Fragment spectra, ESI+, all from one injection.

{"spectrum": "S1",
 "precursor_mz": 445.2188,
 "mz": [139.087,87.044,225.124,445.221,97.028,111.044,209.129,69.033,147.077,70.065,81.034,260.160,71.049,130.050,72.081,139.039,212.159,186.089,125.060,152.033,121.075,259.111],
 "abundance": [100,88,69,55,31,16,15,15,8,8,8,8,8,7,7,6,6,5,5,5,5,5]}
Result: Candidate ion formulas, none certain: C20H33N2O9+ 0.62. Assuming C20H33N2O9+: fragment formulas: 225.124 C11H17N2O3+, 209.129 C11H17N2O2+, 152.033 C7H6NO3+, 147.077 C5H11N2O3+, 139.087 C7H11N2O+, 139.039 C7H7O3+, 130.050 C5H8NO3+, 125.060 C7H9O2+, 121.075 C7H9N2+, 111.044 C6H7O2+, 97.028 C5H5O2+, 87.044 C4H7O2+, 81.034 C5H5O+, 72.081 C4H10N+, 71.049 C4H7O+, 70.065 C4H8N+, 69.033 C4H5O+. Retention 1.5 min.

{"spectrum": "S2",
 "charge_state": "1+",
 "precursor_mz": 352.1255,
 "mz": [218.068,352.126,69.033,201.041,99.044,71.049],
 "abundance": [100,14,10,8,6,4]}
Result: Likely formula C14H17N5O6 ([M+H]+, ion C14H18N5O6+). Estimated probability 0.79. Retention 1.5 min.
Fragment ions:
- m/z 352.126 C14H18N5O6+ (precursor)
- m/z 218.068 C9H8N5O2+ (loss of C5H10O4)
- m/z 201.041 C9H5N4O2+ (loss of C5H13NO4)
- m/z 99.044 C5H7O2+
- m/z 69.033 C4H5O+

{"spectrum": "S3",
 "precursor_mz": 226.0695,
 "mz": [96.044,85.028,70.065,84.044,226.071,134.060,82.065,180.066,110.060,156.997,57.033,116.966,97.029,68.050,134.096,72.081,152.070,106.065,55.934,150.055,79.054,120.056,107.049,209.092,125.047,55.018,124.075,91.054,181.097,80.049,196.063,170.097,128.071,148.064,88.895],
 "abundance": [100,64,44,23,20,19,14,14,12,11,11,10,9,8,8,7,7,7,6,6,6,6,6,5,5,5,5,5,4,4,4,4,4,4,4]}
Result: Fragments with one fitting formula: 120.056 C6H6N3+, 110.060 C6H8NO+, 107.049 C7H7O+, 106.065 C7H8N+, 97.029 C5H5O2+, 96.044 C5H6NO+, 85.028 C4H5O2+, 84.044 C4H6NO+, 82.065 C5H8N+, 79.054 C6H7+, 72.081 C4H10N+, 70.065 C4H8N+, 68.050 C4H6N+, 57.033 C3H5O+. Often a marker: 84.044 (glutamate or glutamine fragment), 70.065 (proline immonium); isomers are possible. Retention 1.5 min.

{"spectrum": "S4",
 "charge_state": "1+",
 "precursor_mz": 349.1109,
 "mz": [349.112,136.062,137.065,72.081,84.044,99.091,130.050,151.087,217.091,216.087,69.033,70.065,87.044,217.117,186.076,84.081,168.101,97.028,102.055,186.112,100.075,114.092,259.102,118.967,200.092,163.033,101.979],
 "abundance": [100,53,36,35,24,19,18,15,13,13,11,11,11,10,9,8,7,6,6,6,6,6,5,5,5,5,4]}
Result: Fragments with one fitting formula: 151.087 C8H11N2O+, 130.050 C5H8NO3+, 102.055 C4H8NO2+, 99.091 C5H11N2+, 87.044 C4H7O2+, 84.081 C5H10N+, 84.044 C4H6NO+, 72.081 C4H10N+, 70.065 C4H8N+, 69.033 C4H5O+. Often a marker: 84.081 (lysine or pipecolate immonium), 84.044 (glutamate or glutamine fragment), 70.065 (proline immonium); isomers are possible. Retention 1.4 min.

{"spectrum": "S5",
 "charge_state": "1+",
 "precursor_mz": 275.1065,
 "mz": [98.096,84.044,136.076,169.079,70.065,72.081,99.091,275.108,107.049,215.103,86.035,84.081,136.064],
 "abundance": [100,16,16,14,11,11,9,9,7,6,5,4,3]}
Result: Likely formula C11H18N2O4S ([M+H]+, ion C11H19N2O4S+). Estimated probability 0.75. Retention 1.6 min.
Fragment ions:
- m/z 275.108 C11H19N2O4S+ (precursor)
- m/z 215.103 C9H15N2O4+ (loss of C2H4S)
- m/z 169.079 C8H13N2S+ (loss of C3H6O4)
- m/z 136.076 C8H10NO+ (loss of C3H9NO3S)
- m/z 107.049 C7H7O+ (loss of C4H12N2O3S)
- m/z 99.091 C5H11N2+ (loss of C6H8O4S)
- m/z 98.096 C6H12N+ (loss of C5H7NO4S)
- m/z 84.044 C4H6NO+ (loss of C7H13NO3S)
- m/z 72.081 C4H10N+
- m/z 70.065 C4H8N+

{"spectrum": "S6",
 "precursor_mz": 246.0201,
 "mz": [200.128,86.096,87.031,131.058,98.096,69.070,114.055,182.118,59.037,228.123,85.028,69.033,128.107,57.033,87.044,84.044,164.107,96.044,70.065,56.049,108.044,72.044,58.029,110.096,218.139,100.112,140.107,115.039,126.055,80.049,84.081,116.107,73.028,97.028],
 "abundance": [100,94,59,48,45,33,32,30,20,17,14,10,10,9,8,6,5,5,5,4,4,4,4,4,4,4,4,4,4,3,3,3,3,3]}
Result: Likely formula C7H13NO4S ([M+K]+, ion C7H13KNO4S+). Class: Carboxylic acids and derivatives. This ion alone may not settle the call. Estimated probability 0.88. Retention 1.3 min.
Fragment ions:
- m/z 114.055 C5H8NO2+ (loss of C2H5KO2S)
- m/z 110.096 C7H12N+ (loss of HKO4S)
- m/z 108.044 C6H6NO+ (loss of CH7KO3S)
- m/z 98.096 C6H12N+ (loss of CHKO4S)
- m/z 96.044 C5H6NO+ (loss of C2H7KO3S)
- m/z 87.044 C4H7O2+ (loss of C3H6KNO2S)
- m/z 86.096 C5H12N+ (loss of C2HKO4S)
- m/z 85.028 C4H5O2+ (loss of C3H8KNO2S)
- m/z 84.044 C4H6NO+ (loss of C3H7KO3S)
- m/z 72.044 C3H6NO+ (loss of C4H7KO3S)
- m/z 70.065 C4H8N+ (loss of C3H5KO4S)
- m/z 69.070 C5H9+ (loss of C2H4KNO4S)
- m/z 69.033 C4H5O+ (loss of C3H8KNO3S)
- m/z 58.029 C2H4NO+ (loss of C5H9KO3S)
- m/z 57.033 C3H5O+ (loss of C4H8KNO3S)
- m/z 56.049 C3H6N+ (loss of C4H7KO4S)

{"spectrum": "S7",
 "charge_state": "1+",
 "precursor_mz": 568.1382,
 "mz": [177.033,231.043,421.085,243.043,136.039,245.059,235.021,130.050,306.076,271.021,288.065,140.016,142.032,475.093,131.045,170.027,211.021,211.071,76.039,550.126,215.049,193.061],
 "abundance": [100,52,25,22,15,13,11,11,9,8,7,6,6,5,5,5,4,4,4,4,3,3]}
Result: Tentative composition C19H30N5O11S2+. This ion alone may not settle the call. Estimated probability 0.77. Retention 1.3 min.
Fragment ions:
- m/z 475.093 C17H23N4O8S2+ (loss of C2H7NO3)
- m/z 211.071 C9H11N2O4+
- m/z 170.027 C7H8NO2S+
- m/z 142.032 C6H8NOS+
- m/z 140.016 C6H6NOS+
- m/z 136.039 C7H6NO2+
- m/z 131.045 C4H7N2O3+
- m/z 130.050 C5H8NO3+

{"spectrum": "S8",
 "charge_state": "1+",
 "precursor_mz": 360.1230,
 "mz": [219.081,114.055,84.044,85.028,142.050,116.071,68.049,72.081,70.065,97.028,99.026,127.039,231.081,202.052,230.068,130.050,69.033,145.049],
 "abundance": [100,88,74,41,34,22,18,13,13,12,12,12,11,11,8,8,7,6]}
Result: Neutral losses: C5H7NO3 to 231.081. Candidate ion formulas, none certain: C22H18NO4+ 0.57; C14H22N3O6S+ 0.41. Assuming C22H18NO4+: peaks explained: 231.081 C17H11O+, 219.081 C16H11O+, 145.049 C6H9O4+, 142.050 C6H8NO3+, 130.050 C5H8NO3+, 127.039 C6H7O3+, 114.055 C5H8NO2+, 97.028 C5H5O2+, 85.028 C4H5O2+, 84.044 C4H6NO+, 70.065 C4H8N+, 69.033 C4H5O+, 68.049 C4H6N+. Retention 1.4 min.

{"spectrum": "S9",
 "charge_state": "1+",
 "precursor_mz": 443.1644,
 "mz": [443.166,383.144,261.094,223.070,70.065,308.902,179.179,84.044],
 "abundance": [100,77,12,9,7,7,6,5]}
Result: Fragments with one fitting formula: 84.044 C4H6NO+, 70.065 C4H8N+. Retention 1.4 min.

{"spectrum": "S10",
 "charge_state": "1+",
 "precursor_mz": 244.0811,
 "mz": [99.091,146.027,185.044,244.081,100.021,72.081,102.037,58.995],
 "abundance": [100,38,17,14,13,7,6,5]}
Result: Fragments with one fitting formula: 72.081 C4H10N+. Retention 1.5 min.

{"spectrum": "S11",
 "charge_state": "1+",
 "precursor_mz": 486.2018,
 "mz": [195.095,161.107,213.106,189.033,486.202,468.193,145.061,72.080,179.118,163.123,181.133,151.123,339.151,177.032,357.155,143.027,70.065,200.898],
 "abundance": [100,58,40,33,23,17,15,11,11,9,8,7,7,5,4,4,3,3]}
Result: Fragments with one fitting formula: 163.123 C10H15N2+, 161.107 C10H13N2+, 151.123 C9H15N2+, 145.061 C5H9N2O3+, 72.080 C4H10N+. Retention 1.4 min.

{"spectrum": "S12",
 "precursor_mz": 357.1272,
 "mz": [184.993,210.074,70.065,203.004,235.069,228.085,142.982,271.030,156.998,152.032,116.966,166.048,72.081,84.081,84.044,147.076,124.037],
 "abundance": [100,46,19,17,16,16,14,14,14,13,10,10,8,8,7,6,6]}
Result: Likely formula C13H22N2O8 ([M+Na]+, ion C13H22N2NaO8+). This ion alone may not settle the call. Estimated probability 0.90. Retention 1.5 min.
Fragment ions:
- m/z 271.030 C8H10NNaO8+•
- m/z 235.069 C9H12N2NaO4+ (loss of C4H10O4)
- m/z 210.074 C8H13NNaO4+ (loss of C5H9NO4)
- m/z 166.048 C6H9NNaO3+ (loss of C7H13NO5)
- m/z 156.998 C2H5O8+
- m/z 152.032 C5H7NNaO3+
- m/z 147.076 C5H11N2O3+
- m/z 142.982 CH3O8+
- m/z 124.037 C4H7NNaO2+
- m/z 84.081 C5H10N+
- m/z 84.044 C4H6NO+
- m/z 72.081 C4H10N+
- m/z 70.065 C4H8N+

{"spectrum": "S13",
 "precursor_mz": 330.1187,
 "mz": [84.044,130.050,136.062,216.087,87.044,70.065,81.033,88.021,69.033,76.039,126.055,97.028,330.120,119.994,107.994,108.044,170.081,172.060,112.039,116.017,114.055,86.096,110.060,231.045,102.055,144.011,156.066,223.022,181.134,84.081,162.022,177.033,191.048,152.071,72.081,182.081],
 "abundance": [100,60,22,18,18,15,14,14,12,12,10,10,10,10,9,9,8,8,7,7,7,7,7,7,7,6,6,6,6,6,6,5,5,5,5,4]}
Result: Tentative composition C14H20NO8+. Estimated probability 0.58. Retention 1.6 min.
Fragment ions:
- m/z 330.120 C14H20NO8+ (precursor)
- m/z 216.087 C9H14NO5+ (loss of C5H6O3)
- m/z 182.081 C9H12NO3+ (loss of C5H8O5)
- m/z 172.060 C7H10NO4+ (loss of C7H10O4)
- m/z 170.081 C8H12NO3+ (loss of C6H8O5)
- m/z 156.066 C7H10NO3+ (loss of C7H10O5)
- m/z 152.071 C8H10NO2+ (loss of C6H10O6)
- m/z 130.050 C5H8NO3+
- m/z 126.055 C6H8NO2+
- m/z 114.055 C5H8NO2+
- m/z 112.039 C5H6NO2+
- m/z 110.060 C6H8NO+
- m/z 108.044 C6H6NO+
- m/z 107.994 CH2NO5+
- m/z 102.055 C4H8NO2+
- m/z 97.028 C5H5O2+
- m/z 87.044 C4H7O2+
- m/z 86.096 C5H12N+
- m/z 84.081 C5H10N+
- m/z 84.044 C4H6NO+
- m/z 81.033 C5H5O+
- m/z 76.039 C2H6NO2+
- m/z 72.081 C4H10N+
- m/z 70.065 C4H8N+
- m/z 69.033 C4H5O+

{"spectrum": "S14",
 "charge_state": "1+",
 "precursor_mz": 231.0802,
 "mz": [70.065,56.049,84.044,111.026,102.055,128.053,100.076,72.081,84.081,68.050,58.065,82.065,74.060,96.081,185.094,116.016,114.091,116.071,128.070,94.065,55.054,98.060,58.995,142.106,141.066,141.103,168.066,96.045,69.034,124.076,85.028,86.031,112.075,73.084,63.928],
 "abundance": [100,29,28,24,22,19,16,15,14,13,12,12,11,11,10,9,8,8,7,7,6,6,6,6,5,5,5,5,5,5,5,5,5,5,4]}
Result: Likely formula C9H14N2O3S ([M+H]+, ion C9H15N2O3S+). Estimated probability 0.75. Retention 1.6 min.
Fragment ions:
- m/z 168.066 C8H10NO3+ (loss of CH5NS)
- m/z 141.103 C7H13N2O+ (loss of C2H2O2S)
- m/z 141.066 C6H9N2O2+ (loss of C3H6OS)
- m/z 128.070 C6H10NO2+ (loss of C3H5NOS)
- m/z 128.053 C6H10NS+ (loss of C3H5NO3)
- m/z 124.076 C7H10NO+ (loss of C2H5NO2S)
- m/z 116.071 C5H10NO2+ (loss of C4H5NOS)
- m/z 116.016 C4H6NOS+ (loss of C5H9NO2)
- m/z 114.091 C6H12NO+ (loss of C3H3NO2S)
- m/z 112.075 C6H10NO+ (loss of C3H5NO2S)
- m/z 111.026 C6H7S+ (loss of C3H8N2O3)
- m/z 102.055 C4H8NO2+ (loss of C5H7NOS)
- m/z 100.076 C5H10NO+ (loss of C4H5NO2S)
- m/z 98.060 C5H8NO+ (loss of C4H7NO2S)
- m/z 96.081 C6H10N+ (loss of C3H5NO3S)
- m/z 96.045 C5H6NO+ (loss of C4H9NO2S)
- m/z 94.065 C6H8N+ (loss of C3H7NO3S)
- m/z 85.028 C4H5O2+ (loss of C5H10N2OS)
- m/z 84.081 C5H10N+ (loss of C4H5NO3S)
- m/z 84.044 C4H6NO+ (loss of C5H9NO2S)
- m/z 82.065 C5H8N+ (loss of C4H7NO3S)
- m/z 74.060 C3H8NO+ (loss of C6H7NO2S)
- m/z 72.081 C4H10N+ (loss of C5H5NO3S)
- m/z 70.065 C4H8N+ (loss of C5H7NO3S)
- m/z 69.034 C4H5O+ (loss of C5H10N2O2S)
- m/z 68.050 C4H6N+ (loss of C5H9NO3S)
- m/z 58.995 C2H3S+ (loss of C7H12N2O3)
- m/z 58.065 C3H8N+ (loss of C6H7NO3S)
- m/z 56.049 C3H6N+ (loss of C6H9NO3S)
- m/z 55.054 C4H7+ (loss of C5H8N2O3S)

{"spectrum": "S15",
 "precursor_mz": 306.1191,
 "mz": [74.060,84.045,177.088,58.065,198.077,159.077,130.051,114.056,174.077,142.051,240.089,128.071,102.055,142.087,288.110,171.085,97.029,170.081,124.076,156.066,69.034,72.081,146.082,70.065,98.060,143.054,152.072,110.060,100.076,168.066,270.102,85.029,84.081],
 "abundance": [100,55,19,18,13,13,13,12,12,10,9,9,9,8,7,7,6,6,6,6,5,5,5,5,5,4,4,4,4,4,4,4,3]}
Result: Tentative composition C12H20NO8+. Estimated probability 0.60. Retention 1.5 min.
Fragment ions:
- m/z 170.081 C8H12NO3+ (loss of C4H8O5)
- m/z 168.066 C8H10NO3+ (loss of C4H10O5)
- m/z 156.066 C7H10NO3+ (loss of C5H10O5)
- m/z 146.082 C6H12NO3+ (loss of C6H8O5)
- m/z 142.087 C7H12NO2+ (loss of C5H8O6)
- m/z 130.051 C5H8NO3+ (loss of C7H12O5)
- m/z 128.071 C6H10NO2+ (loss of C6H10O6)
- m/z 124.076 C7H10NO+ (loss of C5H10O7)
- m/z 114.056 C5H8NO2+ (loss of C7H12O6)
- m/z 110.060 C6H8NO+ (loss of C6H12O7)
- m/z 102.055 C4H8NO2+
- m/z 100.076 C5H10NO+
- m/z 98.060 C5H8NO+
- m/z 97.029 C5H5O2+
- m/z 84.045 C4H6NO+
- m/z 74.060 C3H8NO+
- m/z 72.081 C4H10N+
- m/z 70.065 C4H8N+
- m/z 69.034 C4H5O+
- m/z 58.065 C3H8N+

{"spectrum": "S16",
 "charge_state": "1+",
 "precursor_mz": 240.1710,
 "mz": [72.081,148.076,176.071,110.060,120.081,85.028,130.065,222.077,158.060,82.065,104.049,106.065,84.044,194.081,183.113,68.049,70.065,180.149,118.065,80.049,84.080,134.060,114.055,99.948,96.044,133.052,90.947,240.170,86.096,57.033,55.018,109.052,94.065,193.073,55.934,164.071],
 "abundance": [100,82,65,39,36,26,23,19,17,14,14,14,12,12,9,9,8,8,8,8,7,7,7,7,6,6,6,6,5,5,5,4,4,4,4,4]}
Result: Tentative composition C12H22N3O2+. Estimated probability 0.58. Retention 1.3 min.
Fragment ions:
- m/z 240.170 C12H22N3O2+ (precursor)
- m/z 183.113 C9H15N2O2+ (loss of C3H7N)
- m/z 180.149 C10H18N3+ (loss of C2H4O2)
- m/z 148.076 C9H10NO+ (loss of C3H12N2O)
- m/z 130.065 C9H8N+ (loss of C3H14N2O2)
- m/z 120.081 C8H10N+ (loss of C4H12N2O2)
- m/z 118.065 C8H8N+ (loss of C4H14N2O2)
- m/z 114.055 C5H8NO2+ (loss of C7H14N2)
- m/z 110.060 C6H8NO+ (loss of C6H14N2O)
- m/z 106.065 C7H8N+ (loss of C5H14N2O2)
- m/z 104.049 C7H6N+ (loss of C5H16N2O2)
- m/z 96.044 C5H6NO+ (loss of C7H16N2O)
- m/z 94.065 C6H8N+ (loss of C6H14N2O2)
- m/z 86.096 C5H12N+ (loss of C7H10N2O2)
- m/z 85.028 C4H5O2+ (loss of C8H17N3)
- m/z 84.080 C5H10N+ (loss of C7H12N2O2)
- m/z 84.044 C4H6NO+ (loss of C8H16N2O)
- m/z 82.065 C5H8N+ (loss of C7H14N2O2)
- m/z 80.049 C5H6N+ (loss of C7H16N2O2)
- m/z 72.081 C4H10N+ (loss of C8H12N2O2)
- m/z 70.065 C4H8N+ (loss of C8H14N2O2)
- m/z 68.049 C4H6N+ (loss of C8H16N2O2)
- m/z 57.033 C3H5O+ (loss of C9H17N3O)
- m/z 55.018 C3H3O+ (loss of C9H19N3O)

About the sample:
Source: Burkholderia
Mass spectrometer: Orbitrap ID-X
Preparation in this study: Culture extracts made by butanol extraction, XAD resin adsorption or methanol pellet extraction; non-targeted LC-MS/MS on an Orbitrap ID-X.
Method: Orbitrap ID-X LC-MS/MS
Extract: methanol pellet extraction
Medium: M20
Study: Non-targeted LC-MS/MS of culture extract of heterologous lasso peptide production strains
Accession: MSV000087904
